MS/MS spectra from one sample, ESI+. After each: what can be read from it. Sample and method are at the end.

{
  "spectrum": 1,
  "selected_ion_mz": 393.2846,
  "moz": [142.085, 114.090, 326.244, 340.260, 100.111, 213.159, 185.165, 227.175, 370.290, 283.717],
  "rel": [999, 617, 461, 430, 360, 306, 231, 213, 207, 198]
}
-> Fragments with one fitting formula: 100.111 C6H14N+. Ranked ion formulas (unconfirmed): C21H37N4O3+ (84% of fragment height). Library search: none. Retention time: 355 s.

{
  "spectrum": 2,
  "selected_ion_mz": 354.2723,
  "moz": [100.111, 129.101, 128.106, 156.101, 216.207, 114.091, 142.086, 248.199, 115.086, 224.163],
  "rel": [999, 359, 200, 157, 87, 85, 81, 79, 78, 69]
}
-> Fragments with one fitting formula: 115.086 C5H11N2O+, 100.111 C6H14N+. Ranked ion formulas (unconfirmed): C19H36N3O3+ (89% of fragment height). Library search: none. Retention time: 378 s.

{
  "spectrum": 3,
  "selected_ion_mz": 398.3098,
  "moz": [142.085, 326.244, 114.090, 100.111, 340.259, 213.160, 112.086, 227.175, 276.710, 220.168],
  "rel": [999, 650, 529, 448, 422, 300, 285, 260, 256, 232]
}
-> Fragments with one fitting formula: 100.111 C6H14N+. No confident formula. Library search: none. Retention time: 363 s.

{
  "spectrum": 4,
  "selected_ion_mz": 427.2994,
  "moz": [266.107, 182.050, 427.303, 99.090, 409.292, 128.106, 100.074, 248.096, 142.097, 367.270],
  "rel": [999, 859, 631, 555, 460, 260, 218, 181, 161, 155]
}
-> C20H39N6O4+; most likely C20H38N6O4 as [M+H]+. No structure assigned. Retention time: 289 s.

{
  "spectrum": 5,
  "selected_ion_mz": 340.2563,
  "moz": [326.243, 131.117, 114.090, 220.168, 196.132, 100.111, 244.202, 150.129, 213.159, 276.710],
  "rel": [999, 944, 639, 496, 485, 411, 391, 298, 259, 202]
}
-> Fragments with one fitting formula: 100.111 C6H14N+. Ranked ion formulas (unconfirmed): C18H34N3O3+ (88% of fragment height). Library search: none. Retention time: 358 s.

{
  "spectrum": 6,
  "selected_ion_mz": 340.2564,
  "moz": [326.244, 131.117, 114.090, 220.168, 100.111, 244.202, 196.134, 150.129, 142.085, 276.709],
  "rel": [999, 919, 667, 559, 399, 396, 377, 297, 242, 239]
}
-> Fragments with one fitting formula: 100.111 C6H14N+. Ranked ion formulas (unconfirmed): C18H34N3O3+ (88% of fragment height). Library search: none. Retention time: 362 s.

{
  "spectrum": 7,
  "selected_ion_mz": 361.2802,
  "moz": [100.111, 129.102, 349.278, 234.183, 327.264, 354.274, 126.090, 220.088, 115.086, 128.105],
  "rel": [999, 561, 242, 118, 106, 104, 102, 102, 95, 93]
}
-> Fragments with one fitting formula: 115.086 C5H11N2O+, 100.111 C6H14N+. Ranked ion formulas (unconfirmed): C22H37N2O2+ (61% of fragment height). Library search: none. Retention time: 391 s.

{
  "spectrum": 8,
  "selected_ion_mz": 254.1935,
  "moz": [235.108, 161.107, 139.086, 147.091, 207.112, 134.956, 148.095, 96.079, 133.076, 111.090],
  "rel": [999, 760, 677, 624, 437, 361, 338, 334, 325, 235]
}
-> No confident formula. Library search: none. Retention time: 284 s.

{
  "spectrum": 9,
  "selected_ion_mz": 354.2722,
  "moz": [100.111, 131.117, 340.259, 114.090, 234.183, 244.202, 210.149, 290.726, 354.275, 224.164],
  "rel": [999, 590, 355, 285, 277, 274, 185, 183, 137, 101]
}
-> Fragments with one fitting formula: 100.111 C6H14N+. Ranked ion formulas (unconfirmed): C19H36N3O3+ (85% of fragment height). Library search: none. Retention time: 385 s.

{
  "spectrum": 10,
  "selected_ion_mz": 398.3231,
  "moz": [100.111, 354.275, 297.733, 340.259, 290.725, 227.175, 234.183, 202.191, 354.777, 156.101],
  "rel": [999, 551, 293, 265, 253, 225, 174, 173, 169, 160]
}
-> Fragments with one fitting formula: 100.111 C6H14N+. Ranked ion formulas (unconfirmed): C23H44NO4+ (70% of fragment height). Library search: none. Retention time: 383 s.

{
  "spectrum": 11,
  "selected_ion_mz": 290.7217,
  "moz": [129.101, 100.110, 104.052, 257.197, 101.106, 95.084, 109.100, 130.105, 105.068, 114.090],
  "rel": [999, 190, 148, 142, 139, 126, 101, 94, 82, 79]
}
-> No confident formula. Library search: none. Retention time: 339 s.

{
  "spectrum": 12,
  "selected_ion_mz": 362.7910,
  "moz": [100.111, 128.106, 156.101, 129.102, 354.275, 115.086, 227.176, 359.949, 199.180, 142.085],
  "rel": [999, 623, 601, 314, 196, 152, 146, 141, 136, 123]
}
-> Fragments with one fitting formula: 115.086 C5H11N2O+, 100.111 C6H14N+. No confident formula. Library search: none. Retention time: 354 s.

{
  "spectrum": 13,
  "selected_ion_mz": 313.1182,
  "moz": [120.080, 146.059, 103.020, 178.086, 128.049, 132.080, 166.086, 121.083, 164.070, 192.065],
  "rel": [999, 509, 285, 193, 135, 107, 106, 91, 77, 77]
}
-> C14H21N2O4S+; most likely C14H20N2O4S as [M+H]+. No structure assigned. Retention time: 257 s.
Ranked candidates for C14H20N2O4S [M+H]+: CSCC(N)C(O)C(=O)NC(Cc1ccccc1)C(=O)O (in silico) 10%; none of these 90%
Peaks: 103.020 C4H7OS+; 120.080 C8H10N+ (loss of C6H11NO4S); 128.049 C9H6N+ (loss of C5H15NO4S); 132.080 C9H10N+ (loss of C5H11NO4S); 146.059 C9H8NO+ (loss of C5H13NO3S); 164.070 C9H10NO2+ (loss of C5H11NO2S); 166.086 C9H12NO2+ (loss of C5H9NO2S); 178.086 C10H12NO2+ (loss of C4H9NO2S); 192.065 C10H10NO3+ (loss of C4H11NOS)

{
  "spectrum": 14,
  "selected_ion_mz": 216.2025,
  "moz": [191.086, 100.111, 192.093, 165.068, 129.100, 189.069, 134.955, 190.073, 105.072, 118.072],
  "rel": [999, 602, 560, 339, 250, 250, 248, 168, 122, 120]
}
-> No confident formula. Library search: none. Retention time: 377 s.

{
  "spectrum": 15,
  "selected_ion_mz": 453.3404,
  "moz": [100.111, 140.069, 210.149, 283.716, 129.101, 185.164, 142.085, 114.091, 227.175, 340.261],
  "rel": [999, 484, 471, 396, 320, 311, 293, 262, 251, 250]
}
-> Ion formula probably C24H45N4O4+. The call may need more than this one scan. Retention time: 321 s.
Ranked candidates for C24H44N4O4 [M+H]+: O=C1CCCCC(=O)NCCCCCCNC(=O)CCCCC(=O)NCCCCCCN1 17%; none of these 83%
Peaks: 100.111 C6H14N+; 114.091 C6H12NO+; 129.101 C6H13N2O+; 140.069 C7H10NO2+; 185.164 C10H21N2O+; 210.149 C12H20NO2+; 227.175 C12H23N2O2+

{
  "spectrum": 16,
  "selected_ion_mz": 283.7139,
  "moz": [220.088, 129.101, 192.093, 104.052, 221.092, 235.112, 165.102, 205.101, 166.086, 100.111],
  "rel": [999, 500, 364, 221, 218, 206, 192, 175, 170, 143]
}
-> No confident formula. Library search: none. Retention time: 314 s.

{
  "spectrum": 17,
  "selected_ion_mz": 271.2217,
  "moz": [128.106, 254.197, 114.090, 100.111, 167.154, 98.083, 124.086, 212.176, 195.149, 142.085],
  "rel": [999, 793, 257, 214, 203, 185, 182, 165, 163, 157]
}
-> Mass differences fit NH3 to 254.197. Fragments with one fitting formula: 167.154 C10H19N2+, 100.111 C6H14N+. No confident formula. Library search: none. Retention time: 279 s.

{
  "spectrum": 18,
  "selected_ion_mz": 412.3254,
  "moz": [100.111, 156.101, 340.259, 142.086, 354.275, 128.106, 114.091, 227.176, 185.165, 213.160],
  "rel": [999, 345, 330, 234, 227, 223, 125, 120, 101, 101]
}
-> Fragments with one fitting formula: 100.111 C6H14N+. No confident formula. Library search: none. Retention time: 379 s.

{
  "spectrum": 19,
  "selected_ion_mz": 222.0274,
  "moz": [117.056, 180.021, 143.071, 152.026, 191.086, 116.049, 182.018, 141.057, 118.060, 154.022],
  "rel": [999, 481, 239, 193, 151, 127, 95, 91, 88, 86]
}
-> Ion formula probably C11H9ClNO2+. This ion alone may not settle the call. Retention time: 247 s.
Peaks: 116.049 C8H6N+ (loss of C3H3ClO2); 152.026 C8H7ClN+ (loss of C3H2O2); 180.021 C9H7ClNO+ (loss of C2H2O)

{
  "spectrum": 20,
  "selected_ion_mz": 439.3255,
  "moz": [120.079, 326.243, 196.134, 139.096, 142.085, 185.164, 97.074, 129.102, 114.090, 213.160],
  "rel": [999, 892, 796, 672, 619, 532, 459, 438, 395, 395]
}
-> Ranked ion formulas (unconfirmed): C23H43N4O4+ (97% of fragment height). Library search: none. Retention time: 310 s.

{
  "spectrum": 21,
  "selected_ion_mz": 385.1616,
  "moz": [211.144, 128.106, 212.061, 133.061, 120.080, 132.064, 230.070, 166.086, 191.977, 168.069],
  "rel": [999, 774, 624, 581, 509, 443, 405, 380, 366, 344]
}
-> Fragments with one fitting formula: 132.064 C5H10NO3+. No confident formula. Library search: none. Retention time: 245 s.

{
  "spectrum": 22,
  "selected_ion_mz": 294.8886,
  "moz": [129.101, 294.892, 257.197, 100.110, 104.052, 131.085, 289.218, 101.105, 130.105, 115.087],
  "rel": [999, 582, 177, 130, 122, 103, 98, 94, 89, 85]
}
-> No confident formula. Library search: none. Retention time: 353 s.

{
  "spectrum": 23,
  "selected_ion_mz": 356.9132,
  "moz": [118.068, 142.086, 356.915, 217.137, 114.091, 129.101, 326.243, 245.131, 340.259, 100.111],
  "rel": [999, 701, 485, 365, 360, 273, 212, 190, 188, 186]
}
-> Fragments with one fitting formula: 100.111 C6H14N+. No confident formula. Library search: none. Retention time: 325 s.

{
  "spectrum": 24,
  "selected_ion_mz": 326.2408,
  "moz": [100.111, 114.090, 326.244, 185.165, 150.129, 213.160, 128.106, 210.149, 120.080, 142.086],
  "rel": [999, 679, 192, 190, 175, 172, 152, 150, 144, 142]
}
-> Fragments with one fitting formula: 100.111 C6H14N+. Ranked ion formulas (unconfirmed): C17H32N3O3+ (82% of fragment height). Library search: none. Retention time: 311 s.

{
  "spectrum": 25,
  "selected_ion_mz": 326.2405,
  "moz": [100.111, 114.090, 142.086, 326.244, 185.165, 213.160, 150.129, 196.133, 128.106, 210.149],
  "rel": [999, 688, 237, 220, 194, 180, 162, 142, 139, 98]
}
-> Fragments with one fitting formula: 100.111 C6H14N+. Ranked ion formulas (unconfirmed): C17H32N3O3+ (81% of fragment height). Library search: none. Retention time: 323 s.

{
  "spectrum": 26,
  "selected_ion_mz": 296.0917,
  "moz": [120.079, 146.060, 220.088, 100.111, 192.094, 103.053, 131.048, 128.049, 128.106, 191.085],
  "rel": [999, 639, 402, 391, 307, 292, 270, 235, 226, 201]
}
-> Ion formula probably C14H18NO4S+. This ion alone may not settle the call. Retention time: 253 s.
Peaks: 100.111 C6H14N+ (loss of C8H4O4S); 103.053 C8H7+ (loss of C6H11NO4S); 120.079 C8H10N+ (loss of C6H8O4S); 128.049 C9H6N+ (loss of C5H12O4S); 128.106 C7H14NO+ (loss of C7H4O3S); 131.048 C9H7O+ (loss of C5H11NO3S); 146.060 C9H8NO+ (loss of C5H10O3S)

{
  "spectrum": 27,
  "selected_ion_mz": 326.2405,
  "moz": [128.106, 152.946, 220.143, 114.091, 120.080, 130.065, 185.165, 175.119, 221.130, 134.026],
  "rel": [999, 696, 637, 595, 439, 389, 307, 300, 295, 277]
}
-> No confident formula. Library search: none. Retention time: 265 s.

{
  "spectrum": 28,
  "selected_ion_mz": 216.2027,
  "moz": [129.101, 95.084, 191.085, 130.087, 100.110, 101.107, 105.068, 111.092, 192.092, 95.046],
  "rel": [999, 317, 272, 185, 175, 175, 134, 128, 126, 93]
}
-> No confident formula. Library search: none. Retention time: 370 s.

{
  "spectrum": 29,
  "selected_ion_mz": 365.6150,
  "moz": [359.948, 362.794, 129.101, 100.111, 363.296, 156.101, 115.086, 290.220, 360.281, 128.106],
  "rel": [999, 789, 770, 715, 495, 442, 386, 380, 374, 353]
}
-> Fragments with one fitting formula: 115.086 C5H11N2O+, 100.111 C6H14N+. No confident formula. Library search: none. Retention time: 357 s.

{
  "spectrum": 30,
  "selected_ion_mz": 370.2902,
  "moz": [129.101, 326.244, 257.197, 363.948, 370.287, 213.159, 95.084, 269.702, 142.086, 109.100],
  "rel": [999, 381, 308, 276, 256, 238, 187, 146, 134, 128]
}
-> Ion formula probably C21H40NO4+. This scan alone may not settle the call. Retention time: 331 s.

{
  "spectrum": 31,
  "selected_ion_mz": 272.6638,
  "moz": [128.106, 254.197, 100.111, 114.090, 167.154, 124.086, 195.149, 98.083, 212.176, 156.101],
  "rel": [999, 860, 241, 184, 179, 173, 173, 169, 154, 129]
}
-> No confident formula. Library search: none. Retention time: 285 s.

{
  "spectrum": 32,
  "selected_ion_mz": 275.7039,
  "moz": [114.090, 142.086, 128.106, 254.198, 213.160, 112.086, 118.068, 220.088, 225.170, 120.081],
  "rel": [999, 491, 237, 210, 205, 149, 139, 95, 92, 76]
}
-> No confident formula. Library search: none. Retention time: 267 s.

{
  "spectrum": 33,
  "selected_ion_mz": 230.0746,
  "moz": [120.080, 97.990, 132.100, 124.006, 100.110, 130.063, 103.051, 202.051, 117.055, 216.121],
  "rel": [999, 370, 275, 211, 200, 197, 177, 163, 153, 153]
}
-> Mass differences fit H3PO4 to 132.100. No confident formula. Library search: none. Retention time: 272 s.

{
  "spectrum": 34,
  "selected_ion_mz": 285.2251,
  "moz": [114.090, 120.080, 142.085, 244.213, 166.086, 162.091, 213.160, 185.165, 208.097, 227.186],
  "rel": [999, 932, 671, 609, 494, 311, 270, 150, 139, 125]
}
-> Ranked ion formulas (unconfirmed): C14H29N4O2+ (64% of fragment height). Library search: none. Retention time: 279 s.

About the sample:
Source: Photorhabdus or Xenorhabdus
Mass spectrometer: impact
Study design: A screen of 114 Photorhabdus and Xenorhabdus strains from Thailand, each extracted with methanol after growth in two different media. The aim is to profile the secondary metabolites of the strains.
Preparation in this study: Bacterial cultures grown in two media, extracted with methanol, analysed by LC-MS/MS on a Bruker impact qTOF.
Method: Bruker impact qTOF LC-MS/MS
Material: bacterial culture extract
Extract: methanol
Project: PhotoXeno Thai screen
Keywords: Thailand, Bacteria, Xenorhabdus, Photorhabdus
